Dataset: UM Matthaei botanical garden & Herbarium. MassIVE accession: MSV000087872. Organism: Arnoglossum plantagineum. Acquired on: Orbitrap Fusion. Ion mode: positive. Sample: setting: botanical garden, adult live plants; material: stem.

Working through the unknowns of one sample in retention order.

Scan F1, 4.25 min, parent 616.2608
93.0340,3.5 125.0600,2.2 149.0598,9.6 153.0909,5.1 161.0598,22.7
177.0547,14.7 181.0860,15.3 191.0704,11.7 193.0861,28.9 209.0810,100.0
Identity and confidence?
[M+NH4]+ of C28H38O14; a weak lead is COc1cc(C=CCO)cc(OC)c1OC(CO)C(O)c1cc(OC)c(OC2OC(CO)C(O)C(O)C2O)c(OC)c1 or something close to it. Class: Lignan glycosides. Confidence 0.52.
Candidates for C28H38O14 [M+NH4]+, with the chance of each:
COc1cc(C=CCO)cc(OC)c1OC(CO)C(O)c1cc(OC)c(OC2OC(CO)C(O)C(O)C2O)c(OC)c1 0.11
COc1cc(C(O)C(COC2OC(CO)C(O)C(O)C2O)Oc2c(OC)cc(C=CCO)cc2OC)cc(OC)c1O 0.09
COc1cc(C(O)C(CO)Oc2c(OC)cc(C=CCOC3OC(CO)C(O)C(O)C3O)cc2OC)cc(OC)c1O 0.04
COc1cc(C(O)C(COC2C(O)OC(CO)C(O)C2O)Oc2c(OC)cc(C=CCO)cc2OC)cc(OC)c1O 0.03
none of these 0.73
Peaks:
209.0810 C11H13O4+
193.0861 C11H13O3+
191.0704 C11H11O3+
181.0860 C10H13O3+
177.0547 C10H9O3+
161.0598 C10H9O2+
153.0909 C9H13O2+
149.0598 C9H9O2+

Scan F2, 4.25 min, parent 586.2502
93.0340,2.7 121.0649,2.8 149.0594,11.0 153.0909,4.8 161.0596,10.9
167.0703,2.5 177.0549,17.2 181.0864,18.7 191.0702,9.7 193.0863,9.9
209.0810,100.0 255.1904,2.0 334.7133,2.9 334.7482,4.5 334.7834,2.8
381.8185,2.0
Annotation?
[M+NH4]+ of C27H36O13; a weak lead is Citrusin B, COc1cc(C(O)C(CO)Oc2c(OC)cc(C=CCO)cc2OC)ccc1OC1OC(CO)C(O)C(O)C1O or something close to it. Confidence 0.52.
Candidates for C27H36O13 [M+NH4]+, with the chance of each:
Citrusin B, COc1cc(C(O)C(CO)Oc2c(OC)cc(C=CCO)cc2OC)ccc1OC1OC(CO)C(O)C(O)C1O 0.30
Guaiacylglycerol beta-sinapyl ether 7-O-glucoside, COc1cc(C(OC2OC(CO)C(O)C(O)C2O)C(CO)Oc2c(OC)cc(C=CCO)cc2OC)ccc1O 0.11
COc1cc(C(O)C(CO)Oc2c(OC)cc(C=CCOC3OC(CO)C(O)C(O)C3O)cc2OC)ccc1O 0.03
none of these 0.56
Peaks:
209.0810 C11H13O4+
193.0863 C11H13O3+
191.0702 C11H11O3+
181.0864 C10H13O3+
177.0549 C10H9O3+
161.0596 C10H9O2+
153.0909 C9H13O2+
149.0594 C9H9O2+

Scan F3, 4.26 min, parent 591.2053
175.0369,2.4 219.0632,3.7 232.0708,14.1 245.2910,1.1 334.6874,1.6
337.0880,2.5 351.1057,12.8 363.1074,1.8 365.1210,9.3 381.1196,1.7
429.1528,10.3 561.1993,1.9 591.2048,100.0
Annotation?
[M+Na]+ of C27H36O13; a weak lead is Citrusin B, COc1cc(C(O)C(CO)Oc2c(OC)cc(C=CCO)cc2OC)ccc1OC1OC(CO)C(O)C(O)C1O or something close to it. Class: Lignan glycosides. Confidence 0.61.
Candidates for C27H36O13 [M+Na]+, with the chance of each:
Citrusin B, COc1cc(C(O)C(CO)Oc2c(OC)cc(C=CCO)cc2OC)ccc1OC1OC(CO)C(O)C(O)C1O 0.61
none of these 0.39
Peaks:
591.2048 C27H36NaO13+ (precursor)
429.1528 C21H26NaO8+
381.1196 C18H21O9+
365.1210 C16H22NaO8+
363.1074 C18H19O8+
351.1057 C15H20NaO8+
337.0880 C14H18NaO8+
232.0708 C11H13NaO4+•
219.0632 C10H12NaO4+
175.0369 C8H8NaO3+

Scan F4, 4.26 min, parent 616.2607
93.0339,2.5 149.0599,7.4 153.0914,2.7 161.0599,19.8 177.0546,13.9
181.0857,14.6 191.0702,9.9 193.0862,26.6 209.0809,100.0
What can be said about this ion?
[M+NH4]+ of C28H38O14; a weak lead is COc1cc(C=CCO)cc(OC)c1OC(CO)C(O)c1cc(OC)c(OC2OC(CO)C(O)C(O)C2O)c(OC)c1 or something close to it. Class: Lignan glycosides. Confidence 0.52.
Candidates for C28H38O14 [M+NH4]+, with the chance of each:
COc1cc(C=CCO)cc(OC)c1OC(CO)C(O)c1cc(OC)c(OC2OC(CO)C(O)C(O)C2O)c(OC)c1 0.11
COc1cc(C(O)C(COC2OC(CO)C(O)C(O)C2O)Oc2c(OC)cc(C=CCO)cc2OC)cc(OC)c1O 0.09
COc1cc(C(O)C(CO)Oc2c(OC)cc(C=CCOC3OC(CO)C(O)C(O)C3O)cc2OC)cc(OC)c1O 0.04
COc1cc(C(O)C(COC2C(O)OC(CO)C(O)C2O)Oc2c(OC)cc(C=CCO)cc2OC)cc(OC)c1O 0.03
none of these 0.73
Peaks:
209.0809 C11H13O4+
193.0862 C11H13O3+
191.0702 C11H11O3+
181.0857 C10H13O3+
177.0546 C10H9O3+
161.0599 C10H9O2+
149.0599 C9H9O2+

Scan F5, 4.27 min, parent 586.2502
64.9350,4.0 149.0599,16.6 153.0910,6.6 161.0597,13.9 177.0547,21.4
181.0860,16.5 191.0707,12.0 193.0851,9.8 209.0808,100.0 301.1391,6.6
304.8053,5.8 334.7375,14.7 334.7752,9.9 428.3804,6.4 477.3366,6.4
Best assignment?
[M+NH4]+ of C27H36O13; a weak lead is Citrusin B, COc1cc(C(O)C(CO)Oc2c(OC)cc(C=CCO)cc2OC)ccc1OC1OC(CO)C(O)C(O)C1O or something close to it. Confidence 0.52.
Candidates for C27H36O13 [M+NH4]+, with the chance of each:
Citrusin B, COc1cc(C(O)C(CO)Oc2c(OC)cc(C=CCO)cc2OC)ccc1OC1OC(CO)C(O)C(O)C1O 0.30
Guaiacylglycerol beta-sinapyl ether 7-O-glucoside, COc1cc(C(OC2OC(CO)C(O)C(O)C2O)C(CO)Oc2c(OC)cc(C=CCO)cc2OC)ccc1O 0.11
COc1cc(C(O)C(CO)Oc2c(OC)cc(C=CCOC3OC(CO)C(O)C(O)C3O)cc2OC)ccc1O 0.03
none of these 0.56
Peaks:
209.0808 C11H13O4+
191.0707 C11H11O3+
181.0860 C10H13O3+
177.0547 C10H9O3+
161.0597 C10H9O2+
153.0910 C9H13O2+
149.0599 C9H9O2+

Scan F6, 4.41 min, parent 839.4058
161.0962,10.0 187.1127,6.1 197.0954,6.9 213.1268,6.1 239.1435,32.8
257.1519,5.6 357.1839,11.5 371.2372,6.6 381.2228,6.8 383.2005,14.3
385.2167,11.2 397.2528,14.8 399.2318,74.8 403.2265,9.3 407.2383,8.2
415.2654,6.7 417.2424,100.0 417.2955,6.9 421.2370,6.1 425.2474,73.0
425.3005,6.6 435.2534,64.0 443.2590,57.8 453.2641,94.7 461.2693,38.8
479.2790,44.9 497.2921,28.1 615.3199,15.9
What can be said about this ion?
C42H63O17+; most likely C42H62O17 as [M+H]+. No structure assigned. Class: Steroids and steroid derivatives. Confidence 0.87.
Peaks:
497.2921 C30H41O6+
479.2790 C30H39O5+
461.2693 C30H37O4+
453.2641 C28H37O5+
443.2590 C30H35O3+
435.2534 C28H35O4+
425.2474 C30H33O2+
421.2370 C27H33O4+
417.2424 C28H33O3+
415.2654 C29H35O2+
407.2383 C30H31O+
403.2265 C27H31O3+
399.2318 C28H31O2+
397.2528 C29H33O+
385.2167 C27H29O2+
383.2005 C27H27O2+
381.2228 C28H29O+
371.2372 C27H31O+
357.1839 C25H25O2+
239.1435 C17H19O+
213.1268 C15H17O+
197.0954 C14H13O+
187.1127 C13H15O+
161.0962 C11H13O+

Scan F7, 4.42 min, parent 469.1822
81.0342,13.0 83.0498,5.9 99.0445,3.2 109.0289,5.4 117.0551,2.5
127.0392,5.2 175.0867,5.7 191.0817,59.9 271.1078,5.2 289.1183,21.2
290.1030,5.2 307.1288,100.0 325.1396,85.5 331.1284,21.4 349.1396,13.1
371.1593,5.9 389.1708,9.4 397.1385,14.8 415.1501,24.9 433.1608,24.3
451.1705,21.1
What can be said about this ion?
Tentative composition C21H29N2O10+. Confidence 0.85.
Peaks:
451.1705 C21H27N2O9+ loss of H2O
433.1608 C21H25N2O8+ loss of 2 H2O
415.1501 C21H23N2O7+ loss of 3 H2O
397.1385 C21H21N2O6+ loss of H8O4
389.1708 C20H25N2O6+ loss of CH4O4
371.1593 C20H23N2O5+ loss of CH6O5
349.1396 C17H21N2O6+
331.1284 C17H19N2O5+
325.1396 C15H21N2O6+
307.1288 C15H19N2O5+
290.1030 C15H16NO5+
289.1183 C15H17N2O4+
271.1078 C15H15N2O3+
191.0817 C10H11N2O2+
175.0867 C10H11N2O+
127.0392 C6H7O3+
109.0289 C6H5O2+
83.0498 C5H7O+
81.0342 C5H5O+

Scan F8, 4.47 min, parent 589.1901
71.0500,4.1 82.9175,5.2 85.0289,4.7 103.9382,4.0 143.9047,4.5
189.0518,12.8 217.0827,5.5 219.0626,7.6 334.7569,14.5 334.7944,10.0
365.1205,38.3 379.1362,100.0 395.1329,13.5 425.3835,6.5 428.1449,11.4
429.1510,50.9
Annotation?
Tentative composition C27H34NaO13+. Confidence 0.56.
Peaks:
429.1510 C21H26NaO8+
379.1362 C17H24NaO8+
365.1205 C16H22NaO8+
219.0626 C10H12NaO4+
217.0827 C11H14NaO3+
189.0518 C9H10NaO3+
85.0289 C4H5O2+
71.0500 C4H7O+

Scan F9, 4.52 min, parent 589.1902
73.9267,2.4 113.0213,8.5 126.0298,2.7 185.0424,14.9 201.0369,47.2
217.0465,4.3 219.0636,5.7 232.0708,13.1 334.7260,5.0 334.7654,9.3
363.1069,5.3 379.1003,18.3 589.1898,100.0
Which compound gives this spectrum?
C27H34NaO13+; most likely C27H34O13 as [M+Na]+. No structure assigned. Confidence 0.86.
Peaks:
589.1898 C27H34NaO13+ (precursor)
379.1003 C16H20NaO9+
232.0708 C11H13NaO4+•
219.0636 C10H12NaO4+
217.0465 C10H10NaO4+
201.0369 C6H10NaO6+
185.0424 C6H10NaO5+
113.0213 C3H6NaO3+

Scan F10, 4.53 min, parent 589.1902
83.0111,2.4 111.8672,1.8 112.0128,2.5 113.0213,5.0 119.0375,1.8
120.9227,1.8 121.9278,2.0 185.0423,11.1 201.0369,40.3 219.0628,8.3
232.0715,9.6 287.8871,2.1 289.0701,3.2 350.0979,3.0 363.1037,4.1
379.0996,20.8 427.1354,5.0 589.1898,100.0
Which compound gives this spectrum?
C27H34NaO13+; most likely C27H34O13 as [M+Na]+. No structure assigned. Confidence 0.86.
Peaks:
589.1898 C27H34NaO13+ (precursor)
427.1354 C21H24NaO8+
379.0996 C16H20NaO9+
363.1037 C16H20NaO8+
289.0701 C15H13O6+
232.0715 C11H13NaO4+•
219.0628 C10H12NaO4+
201.0369 C6H10NaO6+
185.0423 C6H10NaO5+
113.0213 C3H6NaO3+
83.0111 C2H4NaO2+

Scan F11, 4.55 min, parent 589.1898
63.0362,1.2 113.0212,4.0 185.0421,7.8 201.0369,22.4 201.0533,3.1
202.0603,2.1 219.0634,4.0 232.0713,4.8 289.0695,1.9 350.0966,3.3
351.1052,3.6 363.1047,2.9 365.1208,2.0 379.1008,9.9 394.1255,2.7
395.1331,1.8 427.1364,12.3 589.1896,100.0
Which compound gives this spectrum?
Tentative composition C27H34NaO13+. Confidence 0.81.
Peaks:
589.1896 C27H34NaO13+ (precursor)
427.1364 C21H24NaO8+
365.1208 C16H22NaO8+
363.1047 C16H20NaO8+
351.1052 C15H20NaO8+
350.0966 C15H19NaO8+•
232.0713 C11H13NaO4+•
219.0634 C10H12NaO4+
201.0533 C10H10NaO3+
201.0369 C6H10NaO6+
185.0421 C6H10NaO5+
113.0212 C3H6NaO3+

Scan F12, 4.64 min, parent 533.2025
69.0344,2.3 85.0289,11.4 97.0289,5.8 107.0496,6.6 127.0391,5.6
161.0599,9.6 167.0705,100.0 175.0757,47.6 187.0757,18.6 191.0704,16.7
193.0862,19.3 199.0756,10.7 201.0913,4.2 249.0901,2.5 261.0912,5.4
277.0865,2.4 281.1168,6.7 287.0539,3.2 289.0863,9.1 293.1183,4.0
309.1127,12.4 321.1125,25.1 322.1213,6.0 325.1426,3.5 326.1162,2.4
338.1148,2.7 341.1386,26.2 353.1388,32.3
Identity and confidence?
[M+H-H2O]+ of C27H34O12; a weak lead is COc1cc(C2Oc3c(OC)cc(C=CCO)cc3C2COC2OC(CO)C(O)C(O)C2O)cc(OC)c1O or something close to it. Confidence 0.52.
Peaks:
353.1388 C21H21O5+
341.1386 C20H21O5+
321.1125 C20H17O4+
309.1127 C19H17O4+
289.0863 C19H13O3+
281.1168 C18H17O3+
261.0912 C18H13O2+
201.0913 C13H13O2+
199.0756 C13H11O2+
193.0862 C11H13O3+
191.0704 C11H11O3+
187.0757 C12H11O2+
175.0757 C11H11O2+
167.0705 C9H11O3+
161.0599 C10H9O2+
127.0391 C6H7O3+
107.0496 C7H7O+
97.0289 C5H5O2+
85.0289 C4H5O2+

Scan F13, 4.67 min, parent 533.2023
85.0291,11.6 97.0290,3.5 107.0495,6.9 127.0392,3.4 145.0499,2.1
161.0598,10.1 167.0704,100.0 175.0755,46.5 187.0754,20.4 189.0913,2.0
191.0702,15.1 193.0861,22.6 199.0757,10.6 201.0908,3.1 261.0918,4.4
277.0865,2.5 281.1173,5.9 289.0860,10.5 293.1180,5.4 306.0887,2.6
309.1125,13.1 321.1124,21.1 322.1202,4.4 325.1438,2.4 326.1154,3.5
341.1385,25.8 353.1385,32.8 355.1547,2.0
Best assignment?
[M+H-H2O]+ of C27H34O12; a weak lead is COc1cc(C2Oc3c(OC)cc(C=CCO)cc3C2COC2OC(CO)C(O)C(O)C2O)cc(OC)c1O or something close to it. Class: 2-arylbenzofuran flavonoids. Confidence 0.52.
Peaks:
353.1385 C21H21O5+
341.1385 C20H21O5+
321.1124 C20H17O4+
309.1125 C19H17O4+
293.1180 C19H17O3+
289.0860 C19H13O3+
281.1173 C18H17O3+
261.0918 C18H13O2+
199.0757 C13H11O2+
193.0861 C11H13O3+
191.0702 C11H11O3+
187.0754 C12H11O2+
175.0755 C11H11O2+
167.0704 C9H11O3+
161.0598 C10H9O2+
107.0495 C7H7O+
85.0291 C4H5O2+

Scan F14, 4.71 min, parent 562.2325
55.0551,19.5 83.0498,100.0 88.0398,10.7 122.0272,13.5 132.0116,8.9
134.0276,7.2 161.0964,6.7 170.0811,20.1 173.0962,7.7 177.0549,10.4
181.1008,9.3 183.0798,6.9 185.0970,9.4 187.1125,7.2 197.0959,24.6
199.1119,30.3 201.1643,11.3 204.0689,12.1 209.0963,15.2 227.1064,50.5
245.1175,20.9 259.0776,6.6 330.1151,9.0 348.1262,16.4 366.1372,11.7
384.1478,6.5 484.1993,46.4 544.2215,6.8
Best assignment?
Small ions: 88.0398 C3H6NO2+, 83.0498 C5H7O+, 55.0551 C4H7+.

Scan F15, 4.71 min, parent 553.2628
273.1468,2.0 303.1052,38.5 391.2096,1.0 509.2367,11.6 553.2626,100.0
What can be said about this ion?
Tentative composition C26H42NaO11+. Confidence 0.68.
Peaks:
553.2626 C26H42NaO11+ (precursor)
303.1052 C11H20NaO8+
273.1468 C15H22NaO3+

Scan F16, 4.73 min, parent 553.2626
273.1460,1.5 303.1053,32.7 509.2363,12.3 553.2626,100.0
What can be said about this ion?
Tentative composition C26H42NaO11+. Confidence 0.68.
Peaks:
553.2626 C26H42NaO11+ (precursor)
303.1053 C11H20NaO8+
273.1460 C15H22NaO3+

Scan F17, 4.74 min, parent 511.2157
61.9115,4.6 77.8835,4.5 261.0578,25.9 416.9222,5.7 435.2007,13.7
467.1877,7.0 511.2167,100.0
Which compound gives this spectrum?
Tentative composition C25H35O11+. This ion alone may not settle the call.

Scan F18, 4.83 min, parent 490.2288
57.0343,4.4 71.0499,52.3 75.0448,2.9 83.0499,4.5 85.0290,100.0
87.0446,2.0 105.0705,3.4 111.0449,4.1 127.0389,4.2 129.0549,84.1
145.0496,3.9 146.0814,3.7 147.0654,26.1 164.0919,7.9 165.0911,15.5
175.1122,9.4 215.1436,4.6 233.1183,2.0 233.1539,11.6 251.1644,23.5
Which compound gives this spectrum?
[M+NH4]+ of C22H32O11; a weak lead is Eugenol rutinoside, C=CCc1ccc(OC2OC(COC3OC(C)C(O)C(O)C3O)C(O)C(O)C2O)c(OC)c1 or something close to it. Confidence 0.52.
Candidates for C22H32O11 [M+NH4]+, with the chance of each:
Eugenol rutinoside, C=CCc1ccc(OC2OC(COC3OC(C)C(O)C(O)C3O)C(O)C(O)C2O)c(OC)c1 0.35
none of these 0.65
Peaks:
251.1644 C15H23O3+
233.1539 C15H21O2+
215.1436 C15H19O+
175.1122 C12H15O+
165.0911 C10H13O2+
164.0919 C6H14NO4+
147.0654 C6H11O4+
129.0549 C6H9O3+
127.0389 C6H7O3+
111.0449 C6H7O2+
85.0290 C4H5O2+
83.0499 C5H7O+
71.0499 C4H7O+
57.0343 C3H5O+

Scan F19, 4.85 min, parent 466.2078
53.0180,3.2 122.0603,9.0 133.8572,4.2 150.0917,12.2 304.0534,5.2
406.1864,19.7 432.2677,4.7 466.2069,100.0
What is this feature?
C23H32NO9+; most likely C23H31NO9 as [M+H]+. No structure assigned. Class: Carboxylic acids and derivatives. Confidence 0.90.
Candidates, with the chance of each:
CC=C1C(=O)OC2CCN(C)CC=C(COC(=O)C(C)(OC(C)=O)C(C)C1OC(C)=O)C2=O as [M+H]+ 0.15
CC(=O)OC(C)C1(O)CC(C)C(C)(OC(C)=O)C(=O)OCC2=CCN(C)CCC(OC1=O)C2=O as [M+H-H2O]+ 0.03
none of these 0.82
Peaks:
466.2069 C23H32NO9+ (precursor)
406.1864 C21H28NO7+ loss of C2H4O2
150.0917 C9H12NO+
122.0603 C7H8NO+
